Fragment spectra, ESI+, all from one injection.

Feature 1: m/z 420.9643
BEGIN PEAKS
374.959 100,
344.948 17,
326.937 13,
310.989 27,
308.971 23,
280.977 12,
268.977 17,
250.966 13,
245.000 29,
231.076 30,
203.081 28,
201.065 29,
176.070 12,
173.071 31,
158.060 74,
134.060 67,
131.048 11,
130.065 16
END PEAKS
Ranked ion formulas (unconfirmed): C14H11Cl2N2O7S+ (81% of fragment height). Precursor loses CH2O2 to 374.959. Fragments with one fitting formula: 130.065 C9H8N+. Possible markers: 130.065 (indole methylene). tR 1.0 min.

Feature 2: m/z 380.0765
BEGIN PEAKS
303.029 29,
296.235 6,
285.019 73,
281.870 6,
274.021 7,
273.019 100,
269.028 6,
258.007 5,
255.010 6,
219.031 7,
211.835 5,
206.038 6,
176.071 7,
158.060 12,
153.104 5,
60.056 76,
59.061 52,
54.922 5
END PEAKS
Ranked ion formulas (unconfirmed): C13H14N7O5S+ (84% of fragment height). If right, neutral C13H13N7O5S, [M+H]+. If C13H14N7O5S+: main product ions: 303.029 C11H7N6O3S+, 219.031 C8H11O5S+, 206.038 C9H8N3OS+, 59.061 C2H7N2+. tR 1.1 min.

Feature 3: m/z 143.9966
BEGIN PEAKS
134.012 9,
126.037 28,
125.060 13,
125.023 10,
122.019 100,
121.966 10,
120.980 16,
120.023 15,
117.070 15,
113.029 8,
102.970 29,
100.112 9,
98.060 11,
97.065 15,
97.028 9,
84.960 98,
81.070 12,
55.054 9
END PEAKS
Fragments with one fitting formula: 97.028 C5H5O2+. tR 1.1 min.

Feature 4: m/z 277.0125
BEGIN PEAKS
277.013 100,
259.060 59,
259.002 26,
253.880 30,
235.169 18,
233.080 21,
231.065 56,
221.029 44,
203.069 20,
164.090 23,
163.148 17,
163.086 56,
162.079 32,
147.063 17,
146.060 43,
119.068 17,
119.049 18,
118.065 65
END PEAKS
Precursor loses H2O to 259.002. tR 1.1 min.

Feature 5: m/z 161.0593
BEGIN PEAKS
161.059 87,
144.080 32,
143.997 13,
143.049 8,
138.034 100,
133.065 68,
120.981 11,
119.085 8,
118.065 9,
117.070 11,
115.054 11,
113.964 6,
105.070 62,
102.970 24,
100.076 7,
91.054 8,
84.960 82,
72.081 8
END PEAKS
Composition C10H9O2+; not identified further. A better scan would help confirm this. tR 1.2 min.

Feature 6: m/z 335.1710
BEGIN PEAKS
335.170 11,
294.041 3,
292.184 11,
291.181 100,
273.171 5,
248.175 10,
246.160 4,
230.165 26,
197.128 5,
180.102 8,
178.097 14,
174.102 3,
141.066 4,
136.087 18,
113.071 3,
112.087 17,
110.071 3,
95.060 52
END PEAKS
Ranked ion formulas (unconfirmed): C16H23N4O4+ (92% of fragment height). If right, neutral C16H22N4O4, [M+H]+. If C16H23N4O4+: main product ions: 291.181 C15H23N4O2+, 273.171 C15H21N4O+, 248.175 C14H22N3O+, 230.165 C14H20N3+, 197.128 C10H17N2O2+, 180.102 C10H14NO2+, 178.097 C9H12N3O+, 141.066 C6H9N2O2+, 136.087 C7H10N3+, 112.087 C5H10N3+, 95.060 C5H7N2+. Precursor loses CO2 to 291.181. tR 1.3 min.

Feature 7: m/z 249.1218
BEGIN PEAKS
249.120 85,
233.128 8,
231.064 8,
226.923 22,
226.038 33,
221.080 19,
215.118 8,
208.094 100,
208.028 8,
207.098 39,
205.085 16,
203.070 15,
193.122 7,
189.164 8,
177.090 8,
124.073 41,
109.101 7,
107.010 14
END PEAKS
Fragments with one fitting formula: 109.101 C8H13+. tR 1.4 min.

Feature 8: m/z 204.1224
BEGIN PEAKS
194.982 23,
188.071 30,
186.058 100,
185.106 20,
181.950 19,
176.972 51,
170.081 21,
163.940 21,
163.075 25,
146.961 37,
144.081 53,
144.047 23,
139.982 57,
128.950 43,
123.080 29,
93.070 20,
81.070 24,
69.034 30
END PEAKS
Tentative composition C9H18NO4+. Much of the strong signal is not assigned to this ion. tR 1.4 min.

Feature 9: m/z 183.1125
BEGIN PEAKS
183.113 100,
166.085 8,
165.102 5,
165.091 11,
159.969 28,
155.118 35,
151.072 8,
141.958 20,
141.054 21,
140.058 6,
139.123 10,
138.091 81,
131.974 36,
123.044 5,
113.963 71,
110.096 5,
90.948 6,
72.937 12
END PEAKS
Likely formula C9H14N2O2 ([M+H]+, ion C9H15N2O2+). tR 1.5 min.

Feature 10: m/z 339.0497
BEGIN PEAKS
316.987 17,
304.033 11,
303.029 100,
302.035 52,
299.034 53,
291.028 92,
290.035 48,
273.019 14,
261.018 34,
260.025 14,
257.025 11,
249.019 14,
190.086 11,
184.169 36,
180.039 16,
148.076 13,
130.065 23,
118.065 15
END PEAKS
Ranked ion formulas (unconfirmed): C15H13N2NaO4P+ (69% of fragment height). Precursor loses 2 H2O to 303.029. Fragments with one fitting formula: 130.065 C9H8N+, 118.065 C8H8N+. Possible markers: 130.065 (indole methylene). tR 1.6 min.

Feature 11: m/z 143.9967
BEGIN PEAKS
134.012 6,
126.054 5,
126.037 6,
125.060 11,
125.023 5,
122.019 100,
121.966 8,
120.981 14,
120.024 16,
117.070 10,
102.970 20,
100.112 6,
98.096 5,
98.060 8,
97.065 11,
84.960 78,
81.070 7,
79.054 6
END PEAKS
Not annotated. tR 1.6 min.

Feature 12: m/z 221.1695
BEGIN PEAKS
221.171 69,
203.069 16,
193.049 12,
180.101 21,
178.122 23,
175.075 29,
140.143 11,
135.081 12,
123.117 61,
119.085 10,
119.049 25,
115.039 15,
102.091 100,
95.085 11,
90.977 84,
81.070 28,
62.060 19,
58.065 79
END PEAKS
Fragments with one fitting formula: 102.091 C5H12NO+, 62.060 C2H8NO+, 58.065 C3H8N+. tR 1.6 min.

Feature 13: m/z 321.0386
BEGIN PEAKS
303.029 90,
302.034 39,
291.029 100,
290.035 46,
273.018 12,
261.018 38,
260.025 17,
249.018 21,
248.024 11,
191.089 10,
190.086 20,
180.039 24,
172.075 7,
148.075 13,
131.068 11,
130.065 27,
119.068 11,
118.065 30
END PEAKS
Precursor loses H2O to 303.029, CH2O to 291.029, C2H4O2 to 261.018. Fragments with one fitting formula: 130.065 C9H8N+, 118.065 C8H8N+. Possible markers: 130.065 (indole methylene). tR 1.7 min.

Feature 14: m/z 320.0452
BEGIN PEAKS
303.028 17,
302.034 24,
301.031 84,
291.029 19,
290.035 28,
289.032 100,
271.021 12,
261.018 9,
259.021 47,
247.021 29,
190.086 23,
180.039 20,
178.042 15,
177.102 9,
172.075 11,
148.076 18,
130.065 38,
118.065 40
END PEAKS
Tentative composition C13H12NaO8+. What was isolated is the M+1 isotope of that ion. (p = 0.51). tR 1.7 min.

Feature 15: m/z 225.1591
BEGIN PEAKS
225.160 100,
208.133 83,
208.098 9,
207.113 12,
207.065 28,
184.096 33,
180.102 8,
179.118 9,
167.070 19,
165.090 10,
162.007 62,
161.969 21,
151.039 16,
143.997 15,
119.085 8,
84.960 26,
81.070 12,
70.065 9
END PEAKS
Tentative composition C12H21N2O2+. tR 2.0 min.

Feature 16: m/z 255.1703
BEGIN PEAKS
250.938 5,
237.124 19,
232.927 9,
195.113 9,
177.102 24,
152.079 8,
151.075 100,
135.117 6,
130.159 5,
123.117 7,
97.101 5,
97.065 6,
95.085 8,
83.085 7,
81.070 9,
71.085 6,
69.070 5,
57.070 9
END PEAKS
Ranked ion formulas (unconfirmed): C13H23N2O3+ (80% of fragment height). Fragments with one fitting formula: 135.117 C10H15+, 123.117 C9H15+, 97.065 C6H9O+, 95.085 C7H11+, 83.085 C6H11+, 81.070 C6H9+, 71.085 C5H11+, 69.070 C5H9+, 57.070 C4H9+. tR 2.0 min.

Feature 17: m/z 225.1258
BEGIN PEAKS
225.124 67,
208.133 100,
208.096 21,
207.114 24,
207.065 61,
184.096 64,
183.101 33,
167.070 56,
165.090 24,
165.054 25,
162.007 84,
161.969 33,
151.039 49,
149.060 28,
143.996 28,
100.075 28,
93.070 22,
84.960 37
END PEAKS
Fragments with one fitting formula: 93.070 C7H9+. tR 2.1 min.

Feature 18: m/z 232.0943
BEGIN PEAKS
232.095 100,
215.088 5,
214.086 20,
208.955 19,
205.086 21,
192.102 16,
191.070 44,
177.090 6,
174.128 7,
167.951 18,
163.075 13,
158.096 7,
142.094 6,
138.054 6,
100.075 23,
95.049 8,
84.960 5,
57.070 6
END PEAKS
Fragments with one fitting formula: 138.054 C7H8NO2+, 100.075 C5H10NO+, 95.049 C6H7O+, 57.070 C4H9+. tR 2.1 min.

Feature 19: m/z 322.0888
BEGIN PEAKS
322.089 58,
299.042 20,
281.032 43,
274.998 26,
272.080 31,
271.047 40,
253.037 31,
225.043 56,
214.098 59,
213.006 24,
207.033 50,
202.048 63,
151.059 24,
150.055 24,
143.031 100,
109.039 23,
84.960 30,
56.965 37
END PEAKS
Composition C13H17NNaO7+; not identified further. A better scan would help confirm this. tR 2.2 min.

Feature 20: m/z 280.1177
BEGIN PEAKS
258.092 100,
240.033 26,
218.093 25 <C13H14O3+•>,
208.097 27 <C11H14NO3+>,
187.075 25 <C12H11O2+>,
179.070 43 <C10H11O3+>,
161.060 40 <C10H9O2+>,
159.081 25 <C11H11O+>,
149.023 98 <C8H5O3+>,
133.065 27 <C9H9O+>,
123.117 30 <C9H15+>,
109.101 40 <C8H13+>,
97.101 28 <C7H13+>,
95.085 87 <C7H11+>,
83.085 24 <C6H11+>,
81.070 72 <C6H9+>,
69.070 31 <C5H9+>,
67.054 51 <C5H7+>
END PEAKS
Tentative composition C14H18NO5+. (p = 0.64). tR 2.3 min.
Possible structures for C14H17NO5 [M+H]+ (probability): 0.20 C=C1C(O)C2(C(=O)N1OC)C(=CCC)C=CC(=O)C2O | 0.80 none of these

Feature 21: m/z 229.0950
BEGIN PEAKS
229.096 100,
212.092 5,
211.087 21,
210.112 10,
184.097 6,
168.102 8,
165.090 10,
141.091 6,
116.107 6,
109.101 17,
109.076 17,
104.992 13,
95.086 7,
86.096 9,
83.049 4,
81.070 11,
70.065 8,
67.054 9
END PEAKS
Fragments with one fitting formula: 168.102 C9H14NO2+, 116.107 C6H14NO+, 109.101 C8H13+, 109.076 C6H9N2+, 95.086 C7H11+, 86.096 C5H12N+, 83.049 C5H7O+, 81.070 C6H9+, 70.065 C4H8N+, 67.054 C5H7+. Possible markers: 86.096 (leucine or isoleucine immonium), 70.065 (proline immonium). tR 2.3 min.

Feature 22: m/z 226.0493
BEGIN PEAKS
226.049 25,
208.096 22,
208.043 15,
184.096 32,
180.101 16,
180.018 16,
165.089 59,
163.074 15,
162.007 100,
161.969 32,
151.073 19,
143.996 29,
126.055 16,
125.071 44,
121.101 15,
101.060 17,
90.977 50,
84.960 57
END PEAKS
Fragments with one fitting formula: 101.060 C5H9O2+. tR 2.3 min.

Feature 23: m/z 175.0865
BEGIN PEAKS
175.087 4 <precursor>,
160.052 3,
158.060 8 <C10H8NO+>,
132.102 6,
131.068 7,
130.065 100 <C9H8N+>,
129.110 3,
128.107 16,
125.002 4,
87.100 3,
86.096 29
END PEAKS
[M+H]+ of C10H10N2O; best candidate, uncertain: indole-3-acetamide, NC(=O)Cc1c[nH]c2ccccc12. Class: Indoles and derivatives. (p = 0.65). tR 2.3 min.
Possible structures for C10H10N2O [M+H]+ (probability): 0.65 indole-3-acetamide, NC(=O)Cc1c[nH]c2ccccc12 | 0.06 N-(1H-indol-3-ylmethyl)formamide, O=CNCc1c[nH]c2ccccc12 | 0.29 none of these

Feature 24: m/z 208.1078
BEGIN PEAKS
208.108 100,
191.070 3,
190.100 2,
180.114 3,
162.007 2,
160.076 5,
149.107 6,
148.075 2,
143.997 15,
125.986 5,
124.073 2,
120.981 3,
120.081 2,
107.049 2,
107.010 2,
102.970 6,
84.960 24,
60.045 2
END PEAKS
Tentative composition C10H14N3O2+. This spectrum alone may not be enough to confirm it. tR 2.5 min.

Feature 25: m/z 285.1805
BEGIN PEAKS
262.088 2,
257.044 7,
250.071 5,
245.079 2,
218.076 7,
201.055 5,
198.112 7 <C10H16NO3+>,
182.089 6,
181.086 100 <C10H13O3+>,
150.055 17 <C8H8NO2+>,
99.080 2,
86.096 4 <C5H12N+>,
71.086 4
END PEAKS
Tentative composition C14H25N2O4+. This ion alone may not settle the call. (p = 0.62). tR 2.5 min.

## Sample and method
Organism: Alternaria
Acquired on: Q Exactive
Preparation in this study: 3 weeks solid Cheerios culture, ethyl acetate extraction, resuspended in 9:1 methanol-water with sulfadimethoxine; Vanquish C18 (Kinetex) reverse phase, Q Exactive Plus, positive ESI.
Extract: ethyl acetate
Material: fungal culture extract
Method: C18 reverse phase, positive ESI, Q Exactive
Time: 3 weeks
Project: Chemical and Genetic Fungal Diversity
MassIVE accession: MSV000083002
